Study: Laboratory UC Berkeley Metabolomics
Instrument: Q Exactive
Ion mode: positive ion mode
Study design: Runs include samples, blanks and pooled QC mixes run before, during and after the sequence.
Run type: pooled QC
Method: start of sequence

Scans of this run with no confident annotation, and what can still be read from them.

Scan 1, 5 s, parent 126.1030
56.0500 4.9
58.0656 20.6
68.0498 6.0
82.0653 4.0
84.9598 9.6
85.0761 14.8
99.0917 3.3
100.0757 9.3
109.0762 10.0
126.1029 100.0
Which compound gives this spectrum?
Tentative composition C6H12N3+. Estimated probability 0.74.
Assigned peaks: m/z 126.1029 C6H12N3+ precursor; m/z 109.0762 C6H9N2+; m/z 99.0917 C5H11N2+; m/z 85.0761 C4H9N2+; m/z 82.0653 C5H8N+; m/z 68.0498 C4H6N+; m/z 58.0656 C3H8N+; m/z 56.0500 C3H6N+

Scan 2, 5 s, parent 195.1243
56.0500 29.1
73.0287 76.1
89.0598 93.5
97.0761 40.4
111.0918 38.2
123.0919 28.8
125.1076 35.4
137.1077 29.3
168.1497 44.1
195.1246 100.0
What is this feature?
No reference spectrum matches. No confident formula. Fragments with one fitting formula: 137.1077 C8H13N2+, 125.1076 C7H13N2+, 123.0919 C7H11N2+, 111.0918 C6H11N2+, 97.0761 C5H9N2+, 89.0598 C4H9O2+, 56.0500 C3H6N+. Commonly read as 89.0598 (polyethylene glycol unit), though other structures fit.

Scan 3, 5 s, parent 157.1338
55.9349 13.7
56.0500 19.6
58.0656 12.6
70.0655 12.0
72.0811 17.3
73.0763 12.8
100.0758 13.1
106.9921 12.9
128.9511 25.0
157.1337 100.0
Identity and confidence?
Likely formula C8H16N2O ([M+H]+, ion C8H17N2O+). Estimated probability 0.74.
Assigned peaks: m/z 157.1337 C8H17N2O+ precursor; m/z 100.0758 C5H10NO+; m/z 73.0763 C3H9N2+; m/z 72.0811 C4H10N+; m/z 70.0655 C4H8N+; m/z 58.0656 C3H8N+; m/z 56.0500 C3H6N+

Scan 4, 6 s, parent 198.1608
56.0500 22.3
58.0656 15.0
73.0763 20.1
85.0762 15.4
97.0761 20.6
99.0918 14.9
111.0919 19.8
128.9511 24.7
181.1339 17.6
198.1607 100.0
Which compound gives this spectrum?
Tentative composition C10H20N3O+. This ion alone may not settle the call. Estimated probability 0.59.
Assigned peaks: m/z 198.1607 C10H20N3O+ precursor; m/z 181.1339 C10H17N2O+; m/z 111.0919 C6H11N2+; m/z 99.0918 C5H11N2+; m/z 97.0761 C5H9N2+; m/z 85.0762 C4H9N2+; m/z 73.0763 C3H9N2+; m/z 58.0656 C3H8N+; m/z 56.0500 C3H6N+

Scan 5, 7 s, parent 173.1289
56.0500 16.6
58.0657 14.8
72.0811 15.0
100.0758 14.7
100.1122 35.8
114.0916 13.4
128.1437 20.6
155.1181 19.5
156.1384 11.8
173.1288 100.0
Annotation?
Tentative composition C8H17N2O2+. Estimated probability 0.60.
Assigned peaks: m/z 173.1288 C8H17N2O2+ precursor; m/z 155.1181 C8H15N2O+; m/z 114.0916 C6H12NO+; m/z 100.1122 C6H14N+; m/z 100.0758 C5H10NO+; m/z 72.0811 C4H10N+; m/z 58.0657 C3H8N+; m/z 56.0500 C3H6N+

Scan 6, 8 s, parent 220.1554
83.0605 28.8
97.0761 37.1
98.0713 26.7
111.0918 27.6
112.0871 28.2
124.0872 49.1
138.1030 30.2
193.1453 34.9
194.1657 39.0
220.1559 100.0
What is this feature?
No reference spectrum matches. No confident formula. Precursor loses HCN to 193.1453. Fragments with one fitting formula: 138.1030 C7H12N3+, 124.0872 C6H10N3+, 112.0871 C5H10N3+, 111.0918 C6H11N2+, 98.0713 C4H8N3+, 97.0761 C5H9N2+, 83.0605 C4H7N2+.

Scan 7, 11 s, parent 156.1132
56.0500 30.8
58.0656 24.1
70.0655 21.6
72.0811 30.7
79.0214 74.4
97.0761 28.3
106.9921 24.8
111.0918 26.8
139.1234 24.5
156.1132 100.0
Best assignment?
Likely formula C7H13N3O ([M+H]+, ion C7H14N3O+). Estimated probability 0.78.
Assigned peaks: m/z 156.1132 C7H14N3O+ precursor; m/z 111.0918 C6H11N2+; m/z 97.0761 C5H9N2+; m/z 72.0811 C4H10N+; m/z 70.0655 C4H8N+; m/z 58.0656 C3H8N+; m/z 56.0500 C3H6N+

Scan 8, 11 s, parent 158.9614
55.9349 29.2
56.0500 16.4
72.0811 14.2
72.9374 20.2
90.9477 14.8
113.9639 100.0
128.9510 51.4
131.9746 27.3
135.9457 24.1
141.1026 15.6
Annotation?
Reads as inorganic or metal-containing ion. Estimated probability 0.80.

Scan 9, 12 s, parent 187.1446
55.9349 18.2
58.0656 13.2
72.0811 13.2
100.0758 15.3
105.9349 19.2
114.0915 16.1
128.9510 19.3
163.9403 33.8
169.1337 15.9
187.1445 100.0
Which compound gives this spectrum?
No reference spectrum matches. No confident formula. Precursor loses H2O to 169.1337. Fragments with one fitting formula: 169.1337 C9H17N2O+, 114.0915 C6H12NO+, 100.0758 C5H10NO+, 72.0811 C4H10N+, 58.0656 C3H8N+.

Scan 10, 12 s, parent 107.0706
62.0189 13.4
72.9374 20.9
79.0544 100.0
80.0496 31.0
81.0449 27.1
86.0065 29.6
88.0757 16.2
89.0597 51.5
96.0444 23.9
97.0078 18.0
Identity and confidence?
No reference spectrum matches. No confident formula. Precursor loses H2O to 89.0597. Fragments with one fitting formula: 89.0597 C4H9O2+. Commonly read as 89.0597 (polyethylene glycol unit), though other structures fit.

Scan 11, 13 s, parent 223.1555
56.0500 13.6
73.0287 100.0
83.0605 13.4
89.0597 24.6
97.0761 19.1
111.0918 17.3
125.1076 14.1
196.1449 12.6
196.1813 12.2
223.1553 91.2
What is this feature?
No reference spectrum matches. No confident formula. Precursor loses HCN to 196.1449. Fragments with one fitting formula: 125.1076 C7H13N2+, 111.0918 C6H11N2+, 97.0761 C5H9N2+, 89.0597 C4H9O2+, 83.0605 C4H7N2+, 56.0500 C3H6N+. Commonly read as 89.0597 (polyethylene glycol unit), though other structures fit.

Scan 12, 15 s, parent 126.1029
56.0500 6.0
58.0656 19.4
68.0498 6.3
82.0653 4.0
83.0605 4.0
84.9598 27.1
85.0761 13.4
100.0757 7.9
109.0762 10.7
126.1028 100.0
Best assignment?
Tentative composition C6H12N3+. Estimated probability 0.74.
Assigned peaks: m/z 126.1028 C6H12N3+ precursor; m/z 109.0762 C6H9N2+; m/z 85.0761 C4H9N2+; m/z 83.0605 C4H7N2+; m/z 82.0653 C5H8N+; m/z 68.0498 C4H6N+; m/z 58.0656 C3H8N+; m/z 56.0500 C3H6N+

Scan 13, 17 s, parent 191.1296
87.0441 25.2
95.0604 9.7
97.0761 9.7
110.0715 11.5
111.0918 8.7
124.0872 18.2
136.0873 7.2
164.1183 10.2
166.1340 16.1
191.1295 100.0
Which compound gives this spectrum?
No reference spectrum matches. No confident formula. Precursor loses HCN to 164.1183. Fragments with one fitting formula: 164.1183 C9H14N3+, 136.0873 C7H10N3+, 124.0872 C6H10N3+, 111.0918 C6H11N2+, 110.0715 C5H8N3+, 97.0761 C5H9N2+, 95.0604 C5H7N2+, 87.0441 C4H7O2+. Commonly read as 110.0715 (histidine immonium), though other structures fit.

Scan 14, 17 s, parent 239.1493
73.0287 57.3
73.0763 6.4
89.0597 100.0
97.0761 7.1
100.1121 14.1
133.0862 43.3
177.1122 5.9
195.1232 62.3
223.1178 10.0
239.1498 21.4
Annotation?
[M+H]+ of C10H22O6; best candidate, uncertain: pentaethylene glycol, OCCOCCOCCOCCOCCO. Likely class: Organooxygen compounds. Estimated probability 0.67.
Ranked candidates for C10H22O6 [M+H]+: pentaethylene glycol, OCCOCCOCCOCCOCCO (0.67); none of these (0.33)
Assigned peaks: m/z 239.1498 C10H23O6+ precursor; m/z 223.1178 C9H19O6+; m/z 195.1232 C8H19O5+; m/z 177.1122 C8H17O4+; m/z 133.0862 C6H13O3+; m/z 89.0597 C4H9O2+; m/z 73.0287 C3H5O2+

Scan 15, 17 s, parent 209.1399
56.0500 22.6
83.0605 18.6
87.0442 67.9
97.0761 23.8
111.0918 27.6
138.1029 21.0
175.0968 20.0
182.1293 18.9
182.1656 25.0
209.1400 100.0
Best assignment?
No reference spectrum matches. No confident formula. Precursor loses HCN to 182.1293. Fragments with one fitting formula: 138.1029 C7H12N3+, 111.0918 C6H11N2+, 97.0761 C5H9N2+, 83.0605 C4H7N2+, 56.0500 C3H6N+.
